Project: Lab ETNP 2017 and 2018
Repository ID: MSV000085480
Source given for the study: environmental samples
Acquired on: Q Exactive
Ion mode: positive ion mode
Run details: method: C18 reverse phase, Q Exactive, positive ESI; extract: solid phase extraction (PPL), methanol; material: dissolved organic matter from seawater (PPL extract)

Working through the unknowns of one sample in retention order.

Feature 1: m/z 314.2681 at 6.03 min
25-100%	130.1590 [C8H20N+],282.2427 [C17H32NO2+ loss of CH4O]
5-25%	81.0700 [C6H9+],83.0856 [C6H11+],91.0542 [C7H7+],95.0855 [C7H11+],97.1012 [C7H13+],107.0855 [C8H11+],109.1011 [C8H13+],121.1011 [C9H13+],123.1166 [C9H15+],125.0962 [C8H13O+],135.1167 [C10H15+],219.2107 [C16H27+ loss of C2H9NO3],236.2372 [C16H30N+ loss of C2H6O3],254.2476 [C16H32NO+ loss of C2H4O2]
0-5%	128.1433 [C8H18N+],149.1325 [C11H17+],180.1746 [C12H22N+],237.2213 [C16H29O+ loss of C2H7NO2]
ID: Likely formula C18H35NO3 ([M+H]+, ion C18H36NO3+).

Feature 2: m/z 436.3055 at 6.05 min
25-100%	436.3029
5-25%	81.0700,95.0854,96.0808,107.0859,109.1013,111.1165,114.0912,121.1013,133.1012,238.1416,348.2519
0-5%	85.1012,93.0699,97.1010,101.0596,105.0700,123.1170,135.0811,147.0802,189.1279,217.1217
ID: Fragments with one fitting formula: 135.0811 C9H11O+, 133.1012 C10H13+, 123.1170 C9H15+, 121.1013 C9H13+, 111.1165 C8H15+, 109.1013 C8H13+, 107.0859 C8H11+, 105.0700 C8H9+, 97.1010 C7H13+, 96.0808 C6H10N+, 95.0854 C7H11+, 93.0699 C7H9+, 85.1012 C6H13+, 81.0700 C6H9+. No formula scored well. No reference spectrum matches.

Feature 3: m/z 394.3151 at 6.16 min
25-100%	249.1850,266.2116,281.2112 [C17H29O3+]
5-25%	81.0700 [C6H9+],89.0597 [C4H9O2+],93.0699 [C7H9+],95.0855 [C7H11+],107.0855 [C8H11+],119.0855 [C9H11+],121.1012 [C9H13+],133.1012 [C10H13+],135.1166 [C10H15+],147.0805 [C10H11O+],147.1169 [C11H15+],153.0910 [C9H13O2+],161.0961 [C11H13O+],189.1638 [C14H21+],209.1536 [C13H21O2+],213.1643 [C16H21+],221.1903,231.1746,298.2378 [C17H32NO3+ loss of C3H12O3]
ID: Ion formula probably C20H44NO6+. This scan alone may not settle the call.

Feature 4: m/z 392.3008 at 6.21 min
25-100%	111.1168 [C8H15+],187.0964 [C9H15O4+],199.1693 [C12H23O2+]
5-25%	89.0597 [C4H9O2+],101.0598 [C5H9O2+],103.0390 [C4H7O3+],111.0440 [C6H7O2+],115.0750 [C6H11O2+],121.0497 [C4H9O4+],129.0544 [C6H9O3+],131.1069 [C7H15O2+],143.0705 [C7H11O3+],149.0229,155.0699 [C8H11O3+],161.0811 [C7H13O4+],177.1121 [C8H17O4+],217.1069
0-5%	83.0856 [C6H11+],125.0961 [C8H13O+],150.0269
ID: Likely formula C20H38O6 ([M+NH4]+, ion C20H42NO6+).

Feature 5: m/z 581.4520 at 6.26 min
25-100%	114.0913 [C6H12NO+],208.1332 [C12H18NO2+],353.2434 [C19H33N2O4+]
5-25%	95.0492 [C6H7O+],96.0807 [C6H10N+],129.0911 [C7H13O2+],146.1174 [C7H16NO2+],154.1222 [C9H16NO+],210.1858 [C13H24NO+],241.1918 [C13H25N2O2+],242.1751 [C13H24NO3+],259.2011 [C13H27N2O3+],371.2542 [C19H35N2O5+]
ID: Ion formula probably C33H61N2O6+.

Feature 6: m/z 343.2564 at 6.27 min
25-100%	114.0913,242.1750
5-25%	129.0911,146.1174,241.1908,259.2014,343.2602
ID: Fragments with one fitting formula: 146.1174 C7H16NO2+, 129.0911 C7H13O2+, 114.0913 C6H12NO+. No formula scored well. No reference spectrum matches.

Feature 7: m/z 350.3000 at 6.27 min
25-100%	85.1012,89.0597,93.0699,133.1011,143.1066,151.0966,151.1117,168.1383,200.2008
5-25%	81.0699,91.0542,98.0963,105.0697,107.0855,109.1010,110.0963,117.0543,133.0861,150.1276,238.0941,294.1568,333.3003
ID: Fragments with one fitting formula: 150.1276 C10H16N+, 143.1066 C8H15O2+, 133.1011 C10H13+, 133.0861 C6H13O3+, 117.0543 C5H9O3+, 110.0963 C7H12N+, 109.1010 C8H13+, 107.0855 C8H11+, 105.0697 C8H9+, 98.0963 C6H12N+, 93.0699 C7H9+, 91.0542 C7H7+, 89.0597 C4H9O2+, 85.1012 C6H13+, 81.0699 C6H9+. Often a marker: 133.0861 (polyethylene glycol unit), 89.0597 (polyethylene glycol unit); isomers are possible. No formula scored well. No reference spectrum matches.

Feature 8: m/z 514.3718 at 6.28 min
25-100%	114.0914,257.2111 [C15H29O3+],332.2066 [C16H30NO6+]
5-25%	89.0595,95.0853 [C7H11+],109.1012 [C8H13+],146.1175,240.1590 [C13H22NO3+],242.1746 [C13H24NO3+],258.1697 [C13H24NO4+],355.2574
0-5%	81.0699 [C6H9+],201.1850 [C12H25O2+],208.1330 [C12H18NO2+],300.1793 [C15H26NO5+]
ID: Ion formula probably C28H52NO7+. This scan alone may not settle the call.
